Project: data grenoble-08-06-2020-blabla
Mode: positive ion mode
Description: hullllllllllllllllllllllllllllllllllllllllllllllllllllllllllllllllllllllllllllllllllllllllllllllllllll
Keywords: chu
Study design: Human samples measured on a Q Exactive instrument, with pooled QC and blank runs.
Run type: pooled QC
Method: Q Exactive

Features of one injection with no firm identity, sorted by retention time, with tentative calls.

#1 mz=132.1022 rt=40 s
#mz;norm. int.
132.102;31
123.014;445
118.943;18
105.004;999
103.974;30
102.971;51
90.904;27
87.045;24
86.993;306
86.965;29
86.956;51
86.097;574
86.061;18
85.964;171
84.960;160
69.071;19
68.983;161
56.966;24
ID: Likely formula C6H13NO2 ([M+H]+, ion C6H14NO2+). Some main peaks are unassigned, so the spectrum may be mixed.

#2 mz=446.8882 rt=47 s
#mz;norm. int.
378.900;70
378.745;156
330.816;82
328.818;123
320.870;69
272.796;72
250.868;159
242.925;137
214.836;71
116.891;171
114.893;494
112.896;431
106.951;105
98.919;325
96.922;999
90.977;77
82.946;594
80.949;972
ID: Reads as inorganic or metal-containing ion. Confidence 0.65.

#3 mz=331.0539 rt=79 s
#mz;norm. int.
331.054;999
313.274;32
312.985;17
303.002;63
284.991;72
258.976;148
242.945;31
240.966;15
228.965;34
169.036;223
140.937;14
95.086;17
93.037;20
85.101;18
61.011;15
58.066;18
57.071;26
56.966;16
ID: The ion is C10H16KN2O8+. This ion alone may not settle the call.

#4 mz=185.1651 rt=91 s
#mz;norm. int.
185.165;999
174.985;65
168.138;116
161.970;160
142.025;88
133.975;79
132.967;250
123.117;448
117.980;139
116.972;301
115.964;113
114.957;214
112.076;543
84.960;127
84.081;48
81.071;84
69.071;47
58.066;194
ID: The ion is C10H21N2O+.

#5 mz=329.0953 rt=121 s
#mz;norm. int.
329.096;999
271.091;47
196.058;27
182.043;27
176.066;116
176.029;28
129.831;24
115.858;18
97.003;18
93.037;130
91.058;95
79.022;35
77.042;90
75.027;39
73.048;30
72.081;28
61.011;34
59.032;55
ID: Ion formula probably C11H18N2NaO8+. This ion alone may not settle the call.

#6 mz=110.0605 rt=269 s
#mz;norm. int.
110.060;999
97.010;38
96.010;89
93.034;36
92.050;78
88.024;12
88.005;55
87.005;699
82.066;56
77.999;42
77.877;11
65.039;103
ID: Likely formula C6H7NO ([M+H]+, ion C6H8NO+).

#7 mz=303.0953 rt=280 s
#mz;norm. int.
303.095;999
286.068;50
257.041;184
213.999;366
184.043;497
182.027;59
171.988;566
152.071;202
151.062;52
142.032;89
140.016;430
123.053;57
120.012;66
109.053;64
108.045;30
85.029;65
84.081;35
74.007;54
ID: The ion is C13H16N2NaO5+. This ion alone may not settle the call.

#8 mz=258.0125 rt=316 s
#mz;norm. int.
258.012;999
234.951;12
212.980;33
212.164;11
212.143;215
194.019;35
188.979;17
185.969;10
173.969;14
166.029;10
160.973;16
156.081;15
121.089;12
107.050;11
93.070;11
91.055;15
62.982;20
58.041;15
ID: Not annotated.

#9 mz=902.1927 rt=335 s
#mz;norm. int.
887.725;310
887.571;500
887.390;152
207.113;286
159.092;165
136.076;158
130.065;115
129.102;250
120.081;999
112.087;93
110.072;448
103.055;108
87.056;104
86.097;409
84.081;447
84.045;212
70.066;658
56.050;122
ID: Unassigned.

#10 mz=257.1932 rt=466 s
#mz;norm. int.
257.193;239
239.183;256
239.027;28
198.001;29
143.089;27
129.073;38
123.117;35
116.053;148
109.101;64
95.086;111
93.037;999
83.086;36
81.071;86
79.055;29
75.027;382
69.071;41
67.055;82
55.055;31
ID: Likely aluminium adduct ion: AlC13H28NO2+. Confidence 0.63.

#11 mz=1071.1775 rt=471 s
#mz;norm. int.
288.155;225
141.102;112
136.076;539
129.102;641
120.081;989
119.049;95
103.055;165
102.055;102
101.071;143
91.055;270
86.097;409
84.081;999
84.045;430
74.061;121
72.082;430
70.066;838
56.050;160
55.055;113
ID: Unknown.

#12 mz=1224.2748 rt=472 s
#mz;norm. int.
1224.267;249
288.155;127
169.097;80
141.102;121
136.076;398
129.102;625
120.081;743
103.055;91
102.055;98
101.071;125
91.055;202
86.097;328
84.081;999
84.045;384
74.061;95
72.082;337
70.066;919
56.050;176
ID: Not annotated.

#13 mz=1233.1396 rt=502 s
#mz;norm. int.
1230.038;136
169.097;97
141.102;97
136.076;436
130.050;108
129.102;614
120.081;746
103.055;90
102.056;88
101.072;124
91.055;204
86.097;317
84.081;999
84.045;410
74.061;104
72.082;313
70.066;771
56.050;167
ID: Unknown.

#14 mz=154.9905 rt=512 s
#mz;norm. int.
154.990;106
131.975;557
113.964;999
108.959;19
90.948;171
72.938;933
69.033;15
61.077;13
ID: Reads as inorganic or metal-containing ion. Confidence 0.80.

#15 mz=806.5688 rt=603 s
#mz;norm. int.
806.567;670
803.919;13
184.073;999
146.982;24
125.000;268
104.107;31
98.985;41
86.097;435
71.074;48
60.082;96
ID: No confident match or formula.

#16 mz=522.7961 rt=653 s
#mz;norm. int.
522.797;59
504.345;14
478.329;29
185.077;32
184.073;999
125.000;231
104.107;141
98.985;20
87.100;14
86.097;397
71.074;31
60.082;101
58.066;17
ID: Unassigned.

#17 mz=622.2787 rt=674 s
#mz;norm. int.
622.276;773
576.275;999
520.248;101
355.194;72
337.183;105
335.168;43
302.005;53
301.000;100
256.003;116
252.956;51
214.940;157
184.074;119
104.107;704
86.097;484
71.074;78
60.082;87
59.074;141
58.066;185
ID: Neutral losses: CH2O2 to 576.275.

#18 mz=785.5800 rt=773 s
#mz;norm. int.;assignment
785.579;308;C43H82N2O8P+ precursor
186.078;77;
185.077;126;
184.073;999;C5H15NO4P+
127.004;22;
126.003;13;
125.000;264;C2H6O4P+
104.107;32;
98.985;34;
87.100;48;
86.097;432;C5H12N+
71.074;39;
60.082;97;C3H10N+
ID: Ion formula probably C43H82N2O8P+. This ion alone may not settle the call. Confidence 0.74.

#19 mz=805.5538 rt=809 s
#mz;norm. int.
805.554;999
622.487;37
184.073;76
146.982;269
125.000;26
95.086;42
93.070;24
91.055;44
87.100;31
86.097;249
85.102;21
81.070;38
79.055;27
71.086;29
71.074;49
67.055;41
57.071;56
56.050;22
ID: Unknown.

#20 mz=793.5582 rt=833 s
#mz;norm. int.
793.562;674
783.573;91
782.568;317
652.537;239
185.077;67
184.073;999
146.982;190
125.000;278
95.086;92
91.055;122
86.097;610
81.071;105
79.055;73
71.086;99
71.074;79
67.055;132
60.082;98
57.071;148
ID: The ion is C45H79NO8P+. The selected precursor is its M+1 isotope peak. Confidence 0.94.

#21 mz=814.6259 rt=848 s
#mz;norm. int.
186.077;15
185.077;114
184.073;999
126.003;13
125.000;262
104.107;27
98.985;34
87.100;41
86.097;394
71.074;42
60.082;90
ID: Not annotated.

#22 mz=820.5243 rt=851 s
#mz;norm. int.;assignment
820.528;999;C42H81KNNaO8P+ precursor
804.551;22;
184.073;445;
162.956;80;
146.982;111;C2H5NaO4P+
125.000;138;
95.086;23;C7H11+
86.097;521;C5H12N+
85.102;31;C6H13+
81.070;24;C6H9+
79.055;17;
71.086;52;C5H11+
71.074;98;
67.055;24;C5H7+
60.082;39;C3H10N+
57.071;72;C4H9+
56.050;28;C3H6N+
55.055;17;
ID: Ion formula probably C42H81KNNaO8P+. This ion alone may not settle the call. Confidence 0.55.

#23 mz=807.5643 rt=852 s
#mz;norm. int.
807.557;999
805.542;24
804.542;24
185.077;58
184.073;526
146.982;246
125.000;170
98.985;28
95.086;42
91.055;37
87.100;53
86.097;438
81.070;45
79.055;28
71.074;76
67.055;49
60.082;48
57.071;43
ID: Unassigned.

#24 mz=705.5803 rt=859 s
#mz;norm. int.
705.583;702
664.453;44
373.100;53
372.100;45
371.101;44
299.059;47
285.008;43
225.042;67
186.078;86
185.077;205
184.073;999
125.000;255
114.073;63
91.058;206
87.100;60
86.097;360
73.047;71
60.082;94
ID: No annotation.

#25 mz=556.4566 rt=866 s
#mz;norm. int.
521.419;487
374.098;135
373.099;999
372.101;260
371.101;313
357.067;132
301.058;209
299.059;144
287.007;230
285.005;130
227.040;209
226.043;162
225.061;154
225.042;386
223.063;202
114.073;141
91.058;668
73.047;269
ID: Unknown.
